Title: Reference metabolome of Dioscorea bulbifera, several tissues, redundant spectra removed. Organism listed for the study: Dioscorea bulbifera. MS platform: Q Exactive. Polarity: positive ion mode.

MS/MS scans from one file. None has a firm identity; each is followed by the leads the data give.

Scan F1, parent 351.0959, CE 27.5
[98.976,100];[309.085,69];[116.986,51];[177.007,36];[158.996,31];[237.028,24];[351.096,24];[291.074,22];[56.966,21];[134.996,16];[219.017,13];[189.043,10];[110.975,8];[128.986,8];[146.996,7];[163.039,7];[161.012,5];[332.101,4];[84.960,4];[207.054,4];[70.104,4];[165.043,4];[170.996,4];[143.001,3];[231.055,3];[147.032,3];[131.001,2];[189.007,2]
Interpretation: Probably not a sample metabolite as such: calcium adduct ion, CaC12H23O9+.

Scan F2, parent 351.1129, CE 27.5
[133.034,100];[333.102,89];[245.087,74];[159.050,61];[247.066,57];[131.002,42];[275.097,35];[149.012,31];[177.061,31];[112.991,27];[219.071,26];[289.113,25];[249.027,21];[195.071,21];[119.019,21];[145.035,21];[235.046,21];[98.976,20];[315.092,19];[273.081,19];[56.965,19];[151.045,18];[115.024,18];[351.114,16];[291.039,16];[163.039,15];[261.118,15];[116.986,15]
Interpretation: Losses from the precursor: H2O to 333.102, 2 H2O to 315.092, C5H8O4 to 219.071.

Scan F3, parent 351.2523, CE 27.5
[259.205,100] [C18H27O+ loss of C3H8O3];[93.070,71] [C7H9+];[105.070,54] [C8H9+];[119.086,51] [C9H11+];[91.055,51] [C7H7+];[351.253,50] [C21H35O4+ (precursor)];[79.055,50] [C6H7+];[147.117,46] [C11H15+];[133.101,44] [C10H13+];[107.086,42] [C8H11+];[81.070,40] [C6H9+];[121.101,37] [C9H13+];[67.055,37] [C5H7+];[135.117,30] [C10H15+];[161.132,29] [C12H17+];[241.195,27] [C18H25+];[95.086,25] [C7H11+];[149.132,21] [C11H17+];[131.086,20] [C10H11+];[145.101,19] [C11H13+];[159.117,15] [C12H15+];[109.101,14] [C8H13+];[55.055,13] [C4H7+];[69.071,13] [C5H9+];[175.148,12] [C13H19+];[117.070,12] [C9H9+];[185.133,12] [C14H17+];[171.117,11] [C13H15+]
Interpretation: A weak lead: MG 18:4, C21H34O4, [M+H]+.

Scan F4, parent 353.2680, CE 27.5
[81.070,100] [C6H9+];[67.055,97] [C5H7+];[261.221,96] [C18H29O+ loss of C3H8O3];[95.086,68] [C7H11+];[93.070,67] [C7H9+];[109.101,50] [C8H13+];[79.055,47] [C6H7+];[107.086,43] [C8H11+];[121.101,34] [C9H13+];[135.117,30] [C10H15+];[353.268,24] [C21H37O4+ (precursor)];[131.086,24] [C10H11+];[243.210,23] [C18H27+];[149.133,23] [C11H17+];[91.055,23] [C7H7+];[119.086,22] [C9H11+];[105.070,19] [C8H9+];[159.117,17] [C12H15+];[145.101,17] [C11H13+];[173.133,17] [C13H17+];[123.117,15] [C9H15+];[69.071,14] [C5H9+];[147.117,14] [C11H15+];[117.070,14] [C9H9+];[163.148,13] [C12H19+];[133.101,13] [C10H13+];[55.055,12] [C4H7+];[335.257,11] [C21H35O3+ loss of H2O]
Interpretation: A weak lead: MG 18:3, C21H36O4, [M+H]+.

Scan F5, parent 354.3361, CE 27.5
[354.336,100] [C22H44NO2+ (precursor)];[60.045,26] [C2H6NO+];[69.071,17] [C5H9+];[81.070,15] [C6H9+];[57.071,14] [C4H9+];[95.086,13] [C7H11+];[58.066,13] [C3H8N+];[83.086,13] [C6H11+];[268.300,13] [C18H38N+ loss of C4H6O2];[97.101,10] [C7H13+];[336.325,10] [C22H42NO+ loss of H2O];[55.055,8] [C4H7+];[71.086,8] [C5H11+];[109.101,7] [C8H13+];[111.117,6] [C8H15+];[67.055,6] [C5H7+];[84.081,5] [C5H10N+];[294.315,5] [C20H40N+ loss of C2H4O2];[123.117,4] [C9H15+];[308.331,3] [C21H42N+ loss of CH2O2];[310.311,3] [C20H40NO+ loss of C2H4O];[85.102,3] [C6H13+];[70.066,3] [C4H8N+];[307.299,3] [C21H39O+ loss of CH5NO];[137.132,2] [C10H17+];[93.070,2] [C7H9+];[70.029,2] [C3H4NO+];[87.068,2]
Interpretation: Ion C22H44NO2+, likely [M+H]+ of C22H43NO2; structure open.

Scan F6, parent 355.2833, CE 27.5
[81.070,100] [C6H9+];[95.086,95] [C7H11+];[67.055,88] [C5H7+];[245.226,62] [C18H29+];[69.071,61] [C5H9+];[263.236,52] [C18H31O+ loss of C3H8O3];[109.101,47] [C8H13+];[93.070,40] [C7H9+];[55.055,38] [C4H7+];[121.101,36] [C9H13+];[83.086,35] [C6H11+];[337.273,34] [C21H37O3+ loss of H2O];[79.055,33] [C6H7+];[97.101,29] [C7H13+];[107.086,29] [C8H11+];[123.117,25] [C9H15+];[133.101,25] [C10H13+];[119.085,21] [C9H11+];[135.117,19] [C10H15+];[161.132,19] [C12H17+];[163.148,18] [C12H19+];[57.070,16] [C4H9+];[147.117,16] [C11H15+];[175.149,15] [C13H19+];[105.070,13] [C8H9+];[149.131,11];[57.034,10] [C3H5O+];[88.076,10]
Interpretation: Ion C21H39O4+, likely [M+H]+ of C21H38O4; structure open.

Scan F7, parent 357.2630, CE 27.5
[81.070,100] [C6H9+];[95.086,80] [C7H11+];[109.101,45] [C8H13+];[93.070,38] [C7H9+];[293.247,37] [C19H33O2+ loss of CH2O2 + H2O];[107.086,36] [C8H11+];[287.102,35];[67.055,33] [C5H7+];[123.117,31] [C9H15+];[107.049,29] [C7H7O+];[69.070,29] [C5H9+];[121.101,26] [C9H13+];[137.059,25] [C8H9O2+];[105.070,24] [C8H9+];[119.086,23] [C9H11+];[79.055,22] [C6H7+];[149.132,19] [C11H17+];[55.055,19] [C4H7+];[161.059,19] [C10H9O2+];[91.055,16] [C7H7+];[133.101,15] [C10H13+];[123.044,14] [C7H7O2+];[133.065,14] [C9H9O+];[83.086,12] [C6H11+];[97.065,12] [C6H9O+];[135.117,12] [C10H15+];[71.050,11] [C4H7O+];[205.086,11]
Interpretation: Ion C20H37O5+, likely [M+H]+ of C20H36O5; structure open.

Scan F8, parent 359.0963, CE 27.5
[69.034,100] [C4H5O+];[81.034,85] [C5H5O+];[83.050,78] [C5H7O+];[111.044,61] [C6H7O2+];[85.029,40] [C4H5O2+];[97.029,39] [C5H5O2+];[127.039,31] [C6H7O3+];[109.029,29] [C6H5O2+];[95.050,25] [C6H7O+];[157.049,21] [C7H9O4+];[123.044,20] [C7H7O2+];[55.055,19] [C4H7+];[99.044,18] [C5H7O2+];[341.086,17] [C15H17O9+ loss of H2O];[57.034,16] [C3H5O+];[67.055,15] [C5H7+];[71.050,12] [C4H7O+];[113.060,12] [C6H9O2+];[53.039,12] [C4H5+];[151.039,12] [C8H7O3+];[255.086,11] [C12H15O6+];[165.055,10] [C9H9O3+];[81.070,9] [C6H9+];[237.076,9] [C12H13O5+];[359.097,9] [C15H19O10+ (precursor)];[79.055,8] [C6H7+];[107.049,8] [C7H7O+];[71.013,8] [C3H3O2+]
Interpretation: Ion C15H19O10+, likely [M+H]+ of C15H18O10; structure open.
